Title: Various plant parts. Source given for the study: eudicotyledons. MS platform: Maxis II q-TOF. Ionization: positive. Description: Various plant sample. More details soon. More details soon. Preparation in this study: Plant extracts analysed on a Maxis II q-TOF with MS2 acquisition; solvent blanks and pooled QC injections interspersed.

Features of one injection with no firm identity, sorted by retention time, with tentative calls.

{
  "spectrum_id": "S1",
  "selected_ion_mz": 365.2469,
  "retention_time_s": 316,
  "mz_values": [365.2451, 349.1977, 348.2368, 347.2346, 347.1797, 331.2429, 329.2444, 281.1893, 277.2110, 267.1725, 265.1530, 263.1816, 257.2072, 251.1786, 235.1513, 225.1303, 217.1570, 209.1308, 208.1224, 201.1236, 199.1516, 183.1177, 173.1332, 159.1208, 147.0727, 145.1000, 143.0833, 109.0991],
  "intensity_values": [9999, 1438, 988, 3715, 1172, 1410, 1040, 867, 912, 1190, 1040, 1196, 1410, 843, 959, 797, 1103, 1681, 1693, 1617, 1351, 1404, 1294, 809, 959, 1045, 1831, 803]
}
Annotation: Best ion formula, uncertain: C25H33O2+.

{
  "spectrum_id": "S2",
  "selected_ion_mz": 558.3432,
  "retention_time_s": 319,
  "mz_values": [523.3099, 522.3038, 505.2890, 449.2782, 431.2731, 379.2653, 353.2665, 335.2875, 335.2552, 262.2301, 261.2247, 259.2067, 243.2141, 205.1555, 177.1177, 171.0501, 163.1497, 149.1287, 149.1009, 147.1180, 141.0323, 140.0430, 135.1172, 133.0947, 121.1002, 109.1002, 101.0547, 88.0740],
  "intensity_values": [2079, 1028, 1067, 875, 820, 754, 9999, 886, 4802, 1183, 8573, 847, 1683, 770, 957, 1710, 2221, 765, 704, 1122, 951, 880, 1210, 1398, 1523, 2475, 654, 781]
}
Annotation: Best ion formula, uncertain: C29H52NO7S+.
Peak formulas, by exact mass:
  379.2653 C23H39O2S+
  353.2665 C21H37O4+
  261.2247 C15H33OS+
  243.2141 C15H31S+
  171.0501 C4H11O7+
  109.1002 C8H13+

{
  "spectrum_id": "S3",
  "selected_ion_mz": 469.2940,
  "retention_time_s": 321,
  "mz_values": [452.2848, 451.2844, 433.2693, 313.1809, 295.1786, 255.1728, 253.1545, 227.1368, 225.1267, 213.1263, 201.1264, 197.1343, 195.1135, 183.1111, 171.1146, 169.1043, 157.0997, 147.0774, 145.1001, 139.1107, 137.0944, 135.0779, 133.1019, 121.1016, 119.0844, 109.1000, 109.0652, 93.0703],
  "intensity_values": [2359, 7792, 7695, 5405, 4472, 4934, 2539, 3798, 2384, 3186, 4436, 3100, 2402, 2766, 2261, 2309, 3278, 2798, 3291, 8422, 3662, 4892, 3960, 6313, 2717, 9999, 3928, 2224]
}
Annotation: Composition C29H41O5+; not identified further.

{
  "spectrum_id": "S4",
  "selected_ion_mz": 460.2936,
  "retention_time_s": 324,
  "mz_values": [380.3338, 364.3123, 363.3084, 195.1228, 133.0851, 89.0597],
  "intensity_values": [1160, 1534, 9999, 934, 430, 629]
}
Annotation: Tentatively CCCCCCCCCCCCOCCOCCOCCOCCOS(=O)(=O)O or a related isomer (C20H42O8S, [M+NH4]+). Class: Organic sulfuric acids and derivatives.
Peak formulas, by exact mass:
  363.3084 C20H43O5+ (loss of H3NO3S)
  195.1228 C8H19O5+
  89.0597 C4H9O2+
Ranked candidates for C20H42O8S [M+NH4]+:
  CCCCCCCCCCCCOCCOCCOCCOCCOS(=O)(=O)O, p=0.64
  something else, p=0.36

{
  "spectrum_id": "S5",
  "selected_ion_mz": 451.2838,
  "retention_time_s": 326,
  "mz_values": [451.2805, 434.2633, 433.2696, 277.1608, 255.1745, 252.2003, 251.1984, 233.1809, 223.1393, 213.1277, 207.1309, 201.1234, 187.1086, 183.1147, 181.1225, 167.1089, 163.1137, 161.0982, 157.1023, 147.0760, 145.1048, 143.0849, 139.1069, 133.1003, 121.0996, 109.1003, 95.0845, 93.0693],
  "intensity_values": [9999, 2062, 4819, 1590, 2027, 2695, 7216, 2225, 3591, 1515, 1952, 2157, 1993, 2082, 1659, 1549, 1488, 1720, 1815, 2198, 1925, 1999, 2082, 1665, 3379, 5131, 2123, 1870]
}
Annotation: Best ion formula, uncertain: C29H39O4+. This ion alone may not settle the call.

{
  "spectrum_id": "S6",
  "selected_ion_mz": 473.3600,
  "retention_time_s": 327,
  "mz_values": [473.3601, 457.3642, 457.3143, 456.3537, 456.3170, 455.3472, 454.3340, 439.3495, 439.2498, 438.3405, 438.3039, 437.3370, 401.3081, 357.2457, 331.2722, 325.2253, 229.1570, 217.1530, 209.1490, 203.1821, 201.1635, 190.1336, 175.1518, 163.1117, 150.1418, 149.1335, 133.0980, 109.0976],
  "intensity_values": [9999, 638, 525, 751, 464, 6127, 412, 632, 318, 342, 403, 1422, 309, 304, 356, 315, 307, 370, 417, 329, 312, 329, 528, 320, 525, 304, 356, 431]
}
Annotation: Composition C30H49O4+; not identified further. This scan alone may not settle the call.

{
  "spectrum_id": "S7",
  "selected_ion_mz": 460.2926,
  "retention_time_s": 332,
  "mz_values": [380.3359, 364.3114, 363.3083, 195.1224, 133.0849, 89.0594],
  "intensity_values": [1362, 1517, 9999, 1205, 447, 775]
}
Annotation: Tentatively CCCCCCCCCCCCOCCOCCOCCOCCOS(=O)(=O)O or a related isomer (C20H42O8S, [M+NH4]+). Class: Organic sulfuric acids and derivatives.
Peak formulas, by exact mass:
  363.3083 C20H43O5+ (loss of H3NO3S)
  195.1224 C8H19O5+
  133.0849 C6H13O3+
  89.0594 C4H9O2+
Ranked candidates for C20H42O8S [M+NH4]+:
  CCCCCCCCCCCCOCCOCCOCCOCCOS(=O)(=O)O, p=0.65
  something else, p=0.35

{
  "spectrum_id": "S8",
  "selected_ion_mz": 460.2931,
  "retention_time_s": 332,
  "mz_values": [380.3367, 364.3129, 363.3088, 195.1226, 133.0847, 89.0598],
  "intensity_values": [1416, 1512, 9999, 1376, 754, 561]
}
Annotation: Tentatively CCCCCCCCCCCCOCCOCCOCCOCCOS(=O)(=O)O or a related isomer (C20H42O8S, [M+NH4]+). Class: Organic sulfuric acids and derivatives.
Peak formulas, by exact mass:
  363.3088 C20H43O5+ (loss of H3NO3S)
  195.1226 C8H19O5+
  133.0847 C6H13O3+
  89.0598 C4H9O2+
Ranked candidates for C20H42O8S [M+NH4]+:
  CCCCCCCCCCCCOCCOCCOCCOCCOS(=O)(=O)O, p=0.65
  something else, p=0.35
